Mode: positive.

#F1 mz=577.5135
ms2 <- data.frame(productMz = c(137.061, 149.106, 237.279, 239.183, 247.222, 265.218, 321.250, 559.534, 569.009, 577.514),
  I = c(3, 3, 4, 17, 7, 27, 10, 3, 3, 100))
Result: Best ion formula, uncertain: C37H69O4+. A better scan would help confirm this. tR 3586 s.

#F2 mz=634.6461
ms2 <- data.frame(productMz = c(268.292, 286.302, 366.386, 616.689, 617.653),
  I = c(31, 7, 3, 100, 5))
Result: Composition C42H84NO2+; not identified further. A better scan would help confirm this. Some main peaks are unassigned, so the spectrum may be mixed. tR 3588 s.

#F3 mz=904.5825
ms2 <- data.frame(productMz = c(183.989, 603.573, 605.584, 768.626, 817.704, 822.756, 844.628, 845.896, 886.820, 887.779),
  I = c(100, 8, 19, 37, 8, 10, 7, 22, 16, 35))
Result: Best ion formula, uncertain: C47H87NO13P+. A better scan would help confirm this. tR 3575 s.

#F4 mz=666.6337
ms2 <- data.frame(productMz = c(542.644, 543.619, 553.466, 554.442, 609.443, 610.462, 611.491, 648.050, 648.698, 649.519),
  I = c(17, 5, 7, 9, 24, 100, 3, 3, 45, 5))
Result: Best ion formula, uncertain: C42H84NO4+. Some main peaks are unassigned, so the spectrum may be mixed. tR 3573 s.

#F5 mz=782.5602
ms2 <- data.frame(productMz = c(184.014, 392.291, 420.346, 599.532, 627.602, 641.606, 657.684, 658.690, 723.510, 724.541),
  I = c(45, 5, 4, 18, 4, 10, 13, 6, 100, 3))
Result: A weak lead: PC 34:1, C42H82NO8P, [M+Na]+. A better scan would help confirm this. Estimated probability 0.67. tR 3558 s.
Fragment ions: m/z 392.291 C27H38NO+; m/z 599.532 C38H72NaO3+

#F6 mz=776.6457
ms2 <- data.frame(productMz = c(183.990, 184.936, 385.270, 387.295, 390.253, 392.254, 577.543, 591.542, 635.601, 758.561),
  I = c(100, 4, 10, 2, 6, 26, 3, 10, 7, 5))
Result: Best ion formula, uncertain: C44H91NO7P+. Some main peaks are unassigned, so the spectrum may be mixed. tR 3543 s.

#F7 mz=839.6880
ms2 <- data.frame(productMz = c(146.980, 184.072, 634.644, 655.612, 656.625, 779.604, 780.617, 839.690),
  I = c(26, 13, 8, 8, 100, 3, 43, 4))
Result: Ion C47H97N2NaO6P+, likely [M+Na]+ of C47H97N2O6P; structure open. Class: Sphingolipids. Estimated probability 0.76. tR 3565 s.
Fragment ions: m/z 146.980 C2H5NaO4P+; m/z 634.644 C42H84NO2+; m/z 656.625 C42H83NNaO2+; m/z 780.617 C44H88NNaO6P+; m/z 839.690 C47H97N2NaO6P+ precursor

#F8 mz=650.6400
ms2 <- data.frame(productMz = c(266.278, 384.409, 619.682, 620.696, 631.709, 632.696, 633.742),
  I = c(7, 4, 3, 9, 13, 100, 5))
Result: Composition C42H84NO3+; not identified further. A better scan would help confirm this. Some main peaks are unassigned, so the spectrum may be mixed. tR 3578 s.

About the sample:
Sample origin: Homo sapiens
MS platform: LTQ Orbitrap Velos
Preparation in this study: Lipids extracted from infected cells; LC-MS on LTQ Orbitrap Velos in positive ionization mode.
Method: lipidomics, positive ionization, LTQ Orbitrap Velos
Dose: MOI 5
Material: cells
Time: 24 h post-infection
Strain: 2B4
Treatment: icSARS-CoV infection
Data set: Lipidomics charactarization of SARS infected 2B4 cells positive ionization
Tags: proteomics
